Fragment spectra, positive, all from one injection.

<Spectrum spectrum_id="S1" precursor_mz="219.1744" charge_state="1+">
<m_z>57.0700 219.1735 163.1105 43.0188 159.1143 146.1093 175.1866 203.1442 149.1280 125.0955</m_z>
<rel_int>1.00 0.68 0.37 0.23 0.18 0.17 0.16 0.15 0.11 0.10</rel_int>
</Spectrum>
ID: Ion formula C15H23O+; adduct and structure open. This scan alone may not settle the call. tR 107.7 min.
Peak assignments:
  57.0700 C4H9+ (loss of C11H14O)
  125.0955 C8H13O+ (loss of C7H10)
  146.1093 C11H14+•
  219.1735 C15H23O+ (precursor)
Chance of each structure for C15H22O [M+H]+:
  0.16 C=C1C=C(C(C)(C)C)C(=O)C(C(C)(C)C)=C1
  0.04 3,5-Di-tert-butylbenzaldehyde, CC(C)(C)c1cc(C=O)cc(C(C)(C)C)c1
  0.80 none of these

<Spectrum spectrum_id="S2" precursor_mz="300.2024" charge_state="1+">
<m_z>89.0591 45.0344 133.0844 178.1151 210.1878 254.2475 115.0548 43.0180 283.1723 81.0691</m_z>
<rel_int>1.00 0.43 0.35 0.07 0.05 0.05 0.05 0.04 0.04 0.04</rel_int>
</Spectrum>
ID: Likely Hexaethylene glycol, OCCOCCOCCOCCOCCOCCO (C12H26O7, [M+NH4]+). tR 108.3 min.
Peak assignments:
  43.0180 C2H3O+
  45.0344 C2H5O+
  81.0691 C6H9+
  89.0591 C4H9O2+ (*CCOCCO)
  115.0548 C9H7+ (loss of C3H23NO7)
Chance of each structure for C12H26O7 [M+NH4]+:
  0.89 Hexaethylene glycol, OCCOCCOCCOCCOCCOCCO
  0.11 none of these

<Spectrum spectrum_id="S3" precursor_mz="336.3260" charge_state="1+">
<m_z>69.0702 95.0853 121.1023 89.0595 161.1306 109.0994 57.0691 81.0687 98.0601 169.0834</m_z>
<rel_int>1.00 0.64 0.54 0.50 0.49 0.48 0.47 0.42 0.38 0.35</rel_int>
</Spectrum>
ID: A weak lead: FA 22:2 amide, C22H41NO, [M+H]+. tR 107.8 min.

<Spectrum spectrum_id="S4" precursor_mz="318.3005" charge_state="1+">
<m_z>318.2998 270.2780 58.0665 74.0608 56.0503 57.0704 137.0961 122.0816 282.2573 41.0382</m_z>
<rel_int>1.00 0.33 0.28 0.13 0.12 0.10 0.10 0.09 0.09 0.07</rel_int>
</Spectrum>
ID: Tentative composition C18H40NO3+. tR 108.3 min.
Peak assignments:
  41.0382 C3H5+
  56.0503 C3H6N+
  57.0704 C4H9+
  74.0608 C3H8NO+
  122.0816 C4H12NO3+ (loss of C14H28)
  137.0961 C9H13O+ (loss of C9H27NO2)
  270.2780 C17H36NO+ (loss of CH4O2)
  318.2998 C18H40NO3+ (precursor)
Chance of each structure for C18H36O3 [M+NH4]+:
  0.25 2-hydroxyoctadecanoate, CCCCCCCCCCCCCCCCC(O)C(=O)O
  0.04 10(S)-Hydroxyoctadecanoic acid, CCCCCCCCC(O)CCCCCCCCC(=O)O
  0.71 none of these

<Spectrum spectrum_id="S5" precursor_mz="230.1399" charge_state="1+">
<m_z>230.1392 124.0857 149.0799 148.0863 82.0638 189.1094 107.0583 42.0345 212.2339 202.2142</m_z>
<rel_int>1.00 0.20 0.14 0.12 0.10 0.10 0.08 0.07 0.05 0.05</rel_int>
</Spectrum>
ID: Ion formula C12H16N5+; adduct and structure open. This scan alone may not settle the call. tR 107.9 min.

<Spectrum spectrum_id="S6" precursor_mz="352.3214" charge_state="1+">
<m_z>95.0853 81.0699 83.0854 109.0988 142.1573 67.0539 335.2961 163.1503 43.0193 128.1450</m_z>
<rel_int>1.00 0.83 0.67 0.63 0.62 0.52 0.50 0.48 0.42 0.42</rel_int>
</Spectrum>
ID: Ion formula C22H42NO2+; adduct and structure open. Much of the strong signal is not assigned to this ion. tR 107.5 min.

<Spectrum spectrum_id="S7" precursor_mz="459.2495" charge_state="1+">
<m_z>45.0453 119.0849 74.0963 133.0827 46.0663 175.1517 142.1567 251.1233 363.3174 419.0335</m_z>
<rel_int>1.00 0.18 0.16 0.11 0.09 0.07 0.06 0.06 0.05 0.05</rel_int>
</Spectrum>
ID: Low-mass fragments fit 119.0849 C9H11+, 74.0963 C4H12N+. Formula candidates: C25H35N2O6+, score 0.17. tR 107.9 min.

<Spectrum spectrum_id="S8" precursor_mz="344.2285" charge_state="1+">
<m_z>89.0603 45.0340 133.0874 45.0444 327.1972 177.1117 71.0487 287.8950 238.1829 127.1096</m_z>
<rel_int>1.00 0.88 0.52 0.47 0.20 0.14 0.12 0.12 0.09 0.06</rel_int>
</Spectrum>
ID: Likely heptaethylene glycol, OCCOCCOCCOCCOCCOCCOCCO (C14H30O8, [M+NH4]+). Likely class: Organooxygen compounds. This scan alone may not settle the call. tR 107.5 min.
Peak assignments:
  45.0340 C2H5O+
  71.0487 C4H7O+
  89.0603 C4H9O2+ (*CCOCCO)
  177.1117 C8H17O4+ (*CCOCCOCCOCCO)
Chance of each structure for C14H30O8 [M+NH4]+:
  0.84 heptaethylene glycol, OCCOCCOCCOCCOCCOCCOCCO
  0.16 none of these

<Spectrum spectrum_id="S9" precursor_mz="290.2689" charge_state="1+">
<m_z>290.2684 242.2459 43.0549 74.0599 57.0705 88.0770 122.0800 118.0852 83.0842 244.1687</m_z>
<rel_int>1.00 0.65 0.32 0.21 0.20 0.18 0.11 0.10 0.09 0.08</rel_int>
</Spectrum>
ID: Tentative composition C16H36NO3+. tR 108.4 min.

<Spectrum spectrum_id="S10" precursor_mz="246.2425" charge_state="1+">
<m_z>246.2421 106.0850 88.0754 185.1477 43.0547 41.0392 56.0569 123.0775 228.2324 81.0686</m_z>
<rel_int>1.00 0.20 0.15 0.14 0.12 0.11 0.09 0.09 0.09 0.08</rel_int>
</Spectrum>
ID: Ion formula C14H32NO2+; adduct and structure open. tR 108.1 min.

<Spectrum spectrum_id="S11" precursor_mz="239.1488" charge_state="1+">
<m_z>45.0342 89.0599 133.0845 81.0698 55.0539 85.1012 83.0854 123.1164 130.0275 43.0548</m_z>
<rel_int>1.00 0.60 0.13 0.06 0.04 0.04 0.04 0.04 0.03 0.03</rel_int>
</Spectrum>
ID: Likely pentaethylene glycol, OCCOCCOCCOCCOCCO or a close isomer (C10H22O6, [M+H]+). Likely class: Organooxygen compounds. tR 107.6 min.
Peak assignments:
  45.0342 C2H5O+ (loss of C8H18O5)
  55.0539 C4H7+ (loss of C6H16O6)
  81.0698 C6H9+ (loss of C4H14O6)
  85.1012 C6H13+ (loss of C4H10O6)
  89.0599 C4H9O2+ (loss of C6H14O4)
Chance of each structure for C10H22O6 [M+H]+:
  0.32 pentaethylene glycol, OCCOCCOCCOCCOCCO
  0.68 none of these

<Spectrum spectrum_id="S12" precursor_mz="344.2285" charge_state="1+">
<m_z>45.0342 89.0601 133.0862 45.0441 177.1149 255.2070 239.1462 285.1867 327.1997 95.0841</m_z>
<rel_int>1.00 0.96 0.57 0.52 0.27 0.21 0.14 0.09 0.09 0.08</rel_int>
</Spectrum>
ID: Ion formula C14H34NO8+; adduct and structure open. Likely class: Organooxygen compounds. This scan alone may not settle the call. tR 108.2 min.
Peak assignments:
  45.0342 C2H5O+
  89.0601 C4H9O2+
  133.0862 C6H13O3+
  177.1149 C11H15NO+•
  327.1997 C14H31O8+ (loss of NH3)

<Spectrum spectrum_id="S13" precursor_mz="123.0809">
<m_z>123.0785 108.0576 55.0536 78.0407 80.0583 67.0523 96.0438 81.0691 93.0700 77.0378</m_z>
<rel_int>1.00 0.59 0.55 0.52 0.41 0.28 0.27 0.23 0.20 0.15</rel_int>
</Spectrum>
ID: Precursor loses CH2O to 93.0700, C2H2O to 81.0691, C2H6O to 77.0378. Low-mass fragments fit 93.0700 C7H9+, 81.0691 C6H9+, 77.0378 C6H5+, 55.0536 C4H7+. tR 107.6 min.

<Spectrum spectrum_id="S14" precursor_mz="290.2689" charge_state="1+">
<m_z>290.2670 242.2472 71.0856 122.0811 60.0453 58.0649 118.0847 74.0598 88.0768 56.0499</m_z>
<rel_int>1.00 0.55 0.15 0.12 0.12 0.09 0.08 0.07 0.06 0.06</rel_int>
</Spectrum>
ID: Tentative composition C16H36NO3+. tR 107.8 min.
Peak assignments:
  56.0499 C3H6N+
  58.0649 C3H8N+
  60.0453 C2H6NO+
  71.0856 C5H11+
  74.0598 C3H8NO+
  122.0811 C4H12NO3+ (loss of C12H24)
  242.2472 C15H32NO+ (loss of CH4O2)
  290.2670 C16H36NO3+ (precursor)
Chance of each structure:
  0.10 hydroxyhexadecanoate, CCCCCCCCCCCCCCC(O)C(=O)O as [M+NH4]+
  0.06 N,N-bis(2-hydroxyethyl)dodecan-1-amine oxide, CCCCCCCCCCCC[N+]([O-])(CCO)CCO as [M+H]+
  0.84 none of these

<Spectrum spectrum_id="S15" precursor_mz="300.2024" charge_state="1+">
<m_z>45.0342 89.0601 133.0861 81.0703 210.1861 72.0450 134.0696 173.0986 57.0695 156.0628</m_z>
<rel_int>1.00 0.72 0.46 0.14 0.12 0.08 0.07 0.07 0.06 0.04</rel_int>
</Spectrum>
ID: Likely Hexaethylene glycol, OCCOCCOCCOCCOCCOCCO (C12H26O7, [M+NH4]+). tR 107.7 min.
Peak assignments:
  45.0342 C2H5O+
  57.0695 C4H9+
  81.0703 C6H9+
  89.0601 C4H9O2+ (*CCOCCO)
  133.0861 C6H13O3+ (*CCOCCOCCO)
Chance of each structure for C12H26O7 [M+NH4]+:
  0.88 Hexaethylene glycol, OCCOCCOCCOCCOCCOCCO
  0.12 none of these

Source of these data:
Organism: Homo sapiens
Acquired on: 6545 Q-TOF LC/MS
Dose: 8 uL injection
Study: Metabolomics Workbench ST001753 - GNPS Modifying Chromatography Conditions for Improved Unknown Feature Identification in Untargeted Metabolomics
